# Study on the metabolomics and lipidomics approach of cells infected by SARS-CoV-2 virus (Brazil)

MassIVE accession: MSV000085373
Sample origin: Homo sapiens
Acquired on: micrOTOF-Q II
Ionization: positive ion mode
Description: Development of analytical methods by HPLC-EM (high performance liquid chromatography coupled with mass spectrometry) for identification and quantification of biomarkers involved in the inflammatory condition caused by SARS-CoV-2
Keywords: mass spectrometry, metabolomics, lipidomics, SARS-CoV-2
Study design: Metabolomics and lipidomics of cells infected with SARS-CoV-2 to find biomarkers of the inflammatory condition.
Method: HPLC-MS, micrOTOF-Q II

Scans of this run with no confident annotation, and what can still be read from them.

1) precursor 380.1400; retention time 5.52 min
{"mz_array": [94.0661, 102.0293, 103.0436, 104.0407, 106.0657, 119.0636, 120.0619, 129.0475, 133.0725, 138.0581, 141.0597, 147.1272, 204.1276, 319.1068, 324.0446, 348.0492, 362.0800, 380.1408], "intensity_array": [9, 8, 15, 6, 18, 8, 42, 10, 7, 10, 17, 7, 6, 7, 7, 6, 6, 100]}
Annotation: Fragments with one fitting formula: 106.0657 C7H8N+. Formula: undetermined. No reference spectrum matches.

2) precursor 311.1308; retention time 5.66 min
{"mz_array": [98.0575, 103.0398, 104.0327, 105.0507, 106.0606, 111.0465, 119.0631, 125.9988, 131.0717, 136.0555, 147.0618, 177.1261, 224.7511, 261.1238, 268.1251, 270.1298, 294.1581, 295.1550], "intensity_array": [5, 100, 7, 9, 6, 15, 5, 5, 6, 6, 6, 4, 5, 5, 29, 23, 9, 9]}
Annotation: Losses from the precursor: HNCO to 268.1251. Fragments with one fitting formula: 104.0327 C3H6NO3+. Formula: undetermined. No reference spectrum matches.

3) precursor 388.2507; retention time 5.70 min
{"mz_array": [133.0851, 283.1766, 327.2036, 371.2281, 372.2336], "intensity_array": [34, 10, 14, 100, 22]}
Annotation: [M+NH4]+ of C16H34O9, probably Octaethylene glycol, OCCOCCOCCOCCOCCOCCOCCOCCO. Likely class: Organooxygen compounds. Confidence 0.88.
Chance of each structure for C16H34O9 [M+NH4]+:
Octaethylene glycol, OCCOCCOCCOCCOCCOCCOCCOCCO, p=0.88
not listed, p=0.12
Peak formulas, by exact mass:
133.0851 C6H13O3+
283.1766 C15H25NO4+•
371.2281 C16H35O9+ loss of NH3

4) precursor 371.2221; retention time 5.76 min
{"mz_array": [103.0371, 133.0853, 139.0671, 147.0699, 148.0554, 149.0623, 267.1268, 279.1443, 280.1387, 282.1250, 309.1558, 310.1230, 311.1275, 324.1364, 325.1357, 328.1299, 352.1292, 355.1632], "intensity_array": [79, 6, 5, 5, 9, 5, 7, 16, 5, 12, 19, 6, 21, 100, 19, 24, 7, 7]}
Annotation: Ion formula probably C16H35O9+. A better scan would help confirm this. Much of the strong signal is not assigned to this ion.

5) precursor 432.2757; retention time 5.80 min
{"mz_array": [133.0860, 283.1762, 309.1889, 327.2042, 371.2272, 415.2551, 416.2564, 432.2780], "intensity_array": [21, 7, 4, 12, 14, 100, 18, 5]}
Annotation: Ion formula C18H42NO10+; adduct and structure open.

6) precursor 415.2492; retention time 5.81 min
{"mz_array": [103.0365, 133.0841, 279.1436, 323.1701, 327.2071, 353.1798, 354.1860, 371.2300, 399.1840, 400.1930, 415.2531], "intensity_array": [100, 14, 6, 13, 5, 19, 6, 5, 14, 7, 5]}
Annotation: Ion formula probably C18H39O10+. May be an in-source fragment. Much of the strong signal is not assigned to this ion.

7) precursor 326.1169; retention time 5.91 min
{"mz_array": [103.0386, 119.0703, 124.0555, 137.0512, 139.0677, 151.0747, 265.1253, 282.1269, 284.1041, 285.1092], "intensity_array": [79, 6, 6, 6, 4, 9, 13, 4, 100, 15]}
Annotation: Fragments with one fitting formula: 119.0703 C5H11O3+, 103.0386 C4H7O3+. Formula: undetermined. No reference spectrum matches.

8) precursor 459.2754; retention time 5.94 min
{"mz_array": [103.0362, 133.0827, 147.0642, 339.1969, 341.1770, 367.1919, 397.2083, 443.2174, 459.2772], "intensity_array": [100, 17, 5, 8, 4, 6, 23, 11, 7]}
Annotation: Ion formula C20H43O11+; adduct and structure open. A better scan would help confirm this. Much of the strong signal is not assigned to this ion.

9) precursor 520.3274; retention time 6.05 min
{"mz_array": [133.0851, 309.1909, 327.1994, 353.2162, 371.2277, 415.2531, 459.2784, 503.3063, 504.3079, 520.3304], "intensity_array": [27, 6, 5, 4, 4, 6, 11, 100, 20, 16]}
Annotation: [M+NH4]+ of C22H46O12, probably undecaethylene glycol, OCCOCCOCCOCCOCCOCCOCCOCCOCCOCCOCCO. Likely class: Organooxygen compounds. Confidence 0.82.
Chance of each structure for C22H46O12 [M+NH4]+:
undecaethylene glycol, OCCOCCOCCOCCOCCOCCOCCOCCOCCOCCOCCO, p=0.82
not listed, p=0.18
Peak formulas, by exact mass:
133.0851 C6H13O3+
327.1994 C14H31O8+
371.2277 C16H35O9+
415.2531 C18H39O10+
459.2784 C20H43O11+ loss of C2H7NO
503.3063 C22H47O12+ loss of NH3
520.3304 precursor

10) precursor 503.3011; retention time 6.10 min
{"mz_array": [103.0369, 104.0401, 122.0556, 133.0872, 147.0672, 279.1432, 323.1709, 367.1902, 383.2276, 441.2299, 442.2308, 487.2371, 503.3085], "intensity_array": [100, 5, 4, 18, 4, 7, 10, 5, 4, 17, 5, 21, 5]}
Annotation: Ion formula C22H47O12+; adduct and structure open. A better scan would help confirm this. Much of the strong signal is not assigned to this ion.

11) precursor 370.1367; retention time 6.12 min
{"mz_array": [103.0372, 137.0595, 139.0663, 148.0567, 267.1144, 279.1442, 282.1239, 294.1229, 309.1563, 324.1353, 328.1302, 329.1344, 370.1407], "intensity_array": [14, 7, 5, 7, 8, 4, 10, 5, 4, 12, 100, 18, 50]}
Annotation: Likely formula C16H20FN3O6 ([M+H]+, ion C16H21FN3O6+).

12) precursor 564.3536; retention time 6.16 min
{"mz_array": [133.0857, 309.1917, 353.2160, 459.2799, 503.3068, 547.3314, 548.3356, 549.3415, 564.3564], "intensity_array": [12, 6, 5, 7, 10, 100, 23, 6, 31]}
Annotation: [M+NH4]+ of C24H50O13, probably dodecaethylene glycol, OCCOCCOCCOCCOCCOCCOCCOCCOCCOCCOCCOCCO. Likely class: Organooxygen compounds. Confidence 0.80.
Chance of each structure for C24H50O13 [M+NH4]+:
dodecaethylene glycol, OCCOCCOCCOCCOCCOCCOCCOCCOCCOCCOCCOCCO, p=0.80
not listed, p=0.20
Peak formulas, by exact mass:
133.0857 C6H13O3+
459.2799 C20H43O11+
503.3068 C22H47O12+ loss of C2H7NO
547.3314 C24H51O13+ loss of NH3
564.3564 precursor

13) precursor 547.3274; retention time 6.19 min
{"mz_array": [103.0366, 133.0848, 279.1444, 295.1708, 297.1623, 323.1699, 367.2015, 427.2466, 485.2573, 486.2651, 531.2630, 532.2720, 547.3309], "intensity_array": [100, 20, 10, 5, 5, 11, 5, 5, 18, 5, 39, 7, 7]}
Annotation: Ion formula probably C24H51O13+. A better scan would help confirm this. Much of the strong signal is not assigned to this ion.

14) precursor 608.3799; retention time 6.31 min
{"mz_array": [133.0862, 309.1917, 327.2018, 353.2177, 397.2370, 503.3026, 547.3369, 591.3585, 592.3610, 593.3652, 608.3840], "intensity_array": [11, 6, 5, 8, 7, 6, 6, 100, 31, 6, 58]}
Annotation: [M+NH4]+ of C26H54O14, probably HO-PEG13-OH, OCCOCCOCCOCCOCCOCCOCCOCCOCCOCCOCCOCCOCCO. Confidence 0.75.
Chance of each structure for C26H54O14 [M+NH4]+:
HO-PEG13-OH, OCCOCCOCCOCCOCCOCCOCCOCCOCCOCCOCCOCCOCCO, p=0.75
not listed, p=0.25
Peak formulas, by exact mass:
133.0862 C6H13O3+
503.3026 C22H47O12+
591.3585 C26H55O14+ loss of NH3
608.3840 precursor

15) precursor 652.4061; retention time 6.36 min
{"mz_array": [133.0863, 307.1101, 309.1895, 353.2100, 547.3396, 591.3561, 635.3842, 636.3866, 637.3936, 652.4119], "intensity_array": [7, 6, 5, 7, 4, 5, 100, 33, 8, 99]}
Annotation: Ion formula probably C28H62NO15+. This spectrum alone may not be enough to confirm it. Confidence 0.57.
Chance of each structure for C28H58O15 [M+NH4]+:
HO-PEG14-OH, OCCOCCOCCOCCOCCOCCOCCOCCOCCOCCOCCOCCOCCOCCO, p=0.42
not listed, p=0.58
Peak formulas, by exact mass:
133.0863 C6H13O3+
309.1895 C14H29O7+
353.2100 C23H29O3+
591.3561 C26H55O14+ loss of C2H7NO
635.3842 C28H59O15+ loss of NH3
652.4119 precursor

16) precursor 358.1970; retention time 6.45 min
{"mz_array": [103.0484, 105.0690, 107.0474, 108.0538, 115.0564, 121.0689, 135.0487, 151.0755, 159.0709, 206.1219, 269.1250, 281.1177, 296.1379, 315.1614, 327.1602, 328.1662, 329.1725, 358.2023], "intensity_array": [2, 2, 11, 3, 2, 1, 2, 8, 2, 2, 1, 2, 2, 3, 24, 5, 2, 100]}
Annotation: Ion formula probably C21H28NO4+. A better scan would help confirm this.

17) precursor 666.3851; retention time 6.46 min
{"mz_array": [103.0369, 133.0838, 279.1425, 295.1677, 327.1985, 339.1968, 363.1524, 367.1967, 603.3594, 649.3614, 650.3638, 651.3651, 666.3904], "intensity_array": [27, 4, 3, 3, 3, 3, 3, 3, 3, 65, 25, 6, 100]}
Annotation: Ion formula probably C28H60NO16+. Confidence 0.53.
Peak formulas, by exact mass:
279.1425 C12H23O7+
295.1677 C20H23O2+
327.1985 C14H31O8+
603.3594 C27H55O14+ loss of CH5NO2
649.3614 C28H57O16+ loss of NH3
666.3904 precursor

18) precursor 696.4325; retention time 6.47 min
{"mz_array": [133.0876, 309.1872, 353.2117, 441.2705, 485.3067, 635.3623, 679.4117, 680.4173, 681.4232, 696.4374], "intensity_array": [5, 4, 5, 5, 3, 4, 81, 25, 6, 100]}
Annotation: [M+NH4]+ of C30H62O16; best candidate, uncertain: HO-PEG15-OH, OCCOCCOCCOCCOCCOCCOCCOCCOCCOCCOCCOCCOCCOCCOCCO. Confidence 0.54.
Chance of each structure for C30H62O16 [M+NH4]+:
HO-PEG15-OH, OCCOCCOCCOCCOCCOCCOCCOCCOCCOCCOCCOCCOCCOCCOCCO, p=0.54
not listed, p=0.46
Peak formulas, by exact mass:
309.1872 C14H29O7+
679.4117 C30H63O16+ loss of NH3
696.4374 precursor

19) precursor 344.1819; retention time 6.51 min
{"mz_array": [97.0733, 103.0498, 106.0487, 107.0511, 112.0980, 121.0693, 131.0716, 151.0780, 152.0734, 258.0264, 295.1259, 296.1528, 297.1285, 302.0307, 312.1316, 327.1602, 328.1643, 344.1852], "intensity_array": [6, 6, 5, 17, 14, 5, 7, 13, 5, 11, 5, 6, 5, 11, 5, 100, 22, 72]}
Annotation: Ion formula probably C20H26NO4+.

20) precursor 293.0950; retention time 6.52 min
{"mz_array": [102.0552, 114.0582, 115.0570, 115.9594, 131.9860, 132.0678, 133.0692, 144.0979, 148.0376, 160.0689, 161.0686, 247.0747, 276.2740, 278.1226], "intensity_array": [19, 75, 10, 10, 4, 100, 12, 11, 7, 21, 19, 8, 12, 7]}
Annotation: [M+H]+ of C10H16N2O8; a weak lead is EDTA, O=C(O)CN(CCN(CC(=O)O)CC(=O)O)CC(=O)O or something close to it.

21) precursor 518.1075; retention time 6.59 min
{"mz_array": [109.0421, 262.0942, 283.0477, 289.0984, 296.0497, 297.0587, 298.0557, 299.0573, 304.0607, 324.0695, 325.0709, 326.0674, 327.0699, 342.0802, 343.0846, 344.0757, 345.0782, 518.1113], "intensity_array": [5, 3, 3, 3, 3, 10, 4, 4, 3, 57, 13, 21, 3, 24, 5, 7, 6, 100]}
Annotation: [M+H]+ of C24H21ClFN3O7; a weak lead is 1-hydroxymidazolam beta-glucuronide, O=C(O)C1OC(OCc2ncc3n2-c2ccc(Cl)cc2C(c2ccccc2F)=NC3)C(O)C(O)C1O or something close to it. Confidence 0.64.
Chance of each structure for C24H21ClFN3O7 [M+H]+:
1-hydroxymidazolam beta-glucuronide, O=C(O)C1OC(OCc2ncc3n2-c2ccc(Cl)cc2C(c2ccccc2F)=NC3)C(O)C(O)C1O, p=0.64
4-hydroxymidazolam beta-glucuronide, Cc1ncc2n1-c1ccc(Cl)cc1C(c1ccccc1F)=NC2OC1OC(C(=O)O)C(O)C(O)C1O, p=0.05
not listed, p=0.31
Peak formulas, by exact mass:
109.0421 C4H10ClO+
297.0587 C17H11ClFN2+
298.0557 C12H13ClN3O4+
342.0802 C18H14ClFN3O+
518.1113 precursor

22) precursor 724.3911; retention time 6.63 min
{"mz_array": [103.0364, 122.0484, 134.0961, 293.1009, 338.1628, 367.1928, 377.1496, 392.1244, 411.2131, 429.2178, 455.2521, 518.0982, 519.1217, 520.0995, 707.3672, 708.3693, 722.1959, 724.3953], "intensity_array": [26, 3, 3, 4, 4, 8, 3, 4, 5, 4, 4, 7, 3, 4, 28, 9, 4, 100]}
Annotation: Losses from the precursor: NH3 to 707.3672. Fragments with one fitting formula: 134.0961 C9H12N+. Ranked ion formulas (unconfirmed): C43H54N3O7+ (75% of fragment height). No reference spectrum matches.

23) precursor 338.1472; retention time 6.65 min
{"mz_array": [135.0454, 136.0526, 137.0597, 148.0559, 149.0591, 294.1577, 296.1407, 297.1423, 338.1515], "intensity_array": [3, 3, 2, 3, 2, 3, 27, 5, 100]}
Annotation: Likely formula C16H20FN3O4 ([M+H]+, ion C16H21FN3O4+).

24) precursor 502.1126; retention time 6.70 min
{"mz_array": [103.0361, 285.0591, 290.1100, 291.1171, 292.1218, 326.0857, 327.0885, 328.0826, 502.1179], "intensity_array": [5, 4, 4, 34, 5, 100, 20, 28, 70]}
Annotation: [M+H]+ of C24H21ClFN3O6; best candidate, uncertain: Cc1n2c(c[n+]1C1OC(C(=O)[O-])C(O)C(O)C1O)CN=C(c1ccccc1F)c1cc(Cl)ccc1-2. Likely class: Benzodiazepines. Confidence 0.68.
Chance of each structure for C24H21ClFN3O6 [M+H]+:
Cc1n2c(c[n+]1C1OC(C(=O)[O-])C(O)C(O)C1O)CN=C(c1ccccc1F)c1cc(Cl)ccc1-2, p=0.68
not listed, p=0.32
Peak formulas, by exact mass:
285.0591 C16H11ClFN2+
502.1179 precursor

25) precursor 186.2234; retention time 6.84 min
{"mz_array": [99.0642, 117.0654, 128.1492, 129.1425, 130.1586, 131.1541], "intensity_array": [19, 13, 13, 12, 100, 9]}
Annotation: Formula: undetermined. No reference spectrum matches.
